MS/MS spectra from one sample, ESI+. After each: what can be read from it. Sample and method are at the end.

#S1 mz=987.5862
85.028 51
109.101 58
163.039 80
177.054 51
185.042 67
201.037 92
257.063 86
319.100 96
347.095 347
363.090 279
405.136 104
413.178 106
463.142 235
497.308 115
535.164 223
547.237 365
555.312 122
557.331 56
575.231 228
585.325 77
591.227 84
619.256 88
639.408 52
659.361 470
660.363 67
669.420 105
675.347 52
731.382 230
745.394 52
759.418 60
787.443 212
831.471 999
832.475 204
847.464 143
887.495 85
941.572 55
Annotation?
Small ions: 109.101 C8H13+, 85.028 C4H5O2+. Formula: undetermined. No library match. RT = 9.5 min

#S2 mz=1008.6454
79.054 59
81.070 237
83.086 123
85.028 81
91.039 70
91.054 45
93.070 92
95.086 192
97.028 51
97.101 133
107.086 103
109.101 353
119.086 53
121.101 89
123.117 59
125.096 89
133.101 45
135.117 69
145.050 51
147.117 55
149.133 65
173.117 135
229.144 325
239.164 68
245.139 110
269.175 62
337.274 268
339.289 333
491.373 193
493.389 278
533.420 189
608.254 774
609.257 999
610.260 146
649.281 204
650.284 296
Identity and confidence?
Small ions: 173.117 C9H17O3+, 149.133 C11H17+, 147.117 C11H15+, 145.050 C6H9O4+, 135.117 C10H15+, 125.096 C8H13O+, 123.117 C9H15+, 121.101 C9H13+, 119.086 C9H11+, 109.101 C8H13+, 107.086 C8H11+, 97.101 C7H13+, 97.028 C5H5O2+, 95.086 C7H11+, 93.070 C7H9+, 91.039 C3H7O3+, 85.028 C4H5O2+, 83.086 C6H11+, 81.070 C6H9+, 79.054 C6H7+. Formula: undetermined. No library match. RT = 9.5 min

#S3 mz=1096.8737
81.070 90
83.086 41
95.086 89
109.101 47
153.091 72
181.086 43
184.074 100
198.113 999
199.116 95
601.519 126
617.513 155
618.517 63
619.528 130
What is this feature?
Small ions: 95.086 C7H11+, 81.070 C6H9+. Formula: undetermined. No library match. RT = 9.5 min

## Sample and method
Mass spectrometer: Q Exactive
Run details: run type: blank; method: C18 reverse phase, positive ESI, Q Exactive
Study: Chemical and Genetic Fungal Diversity
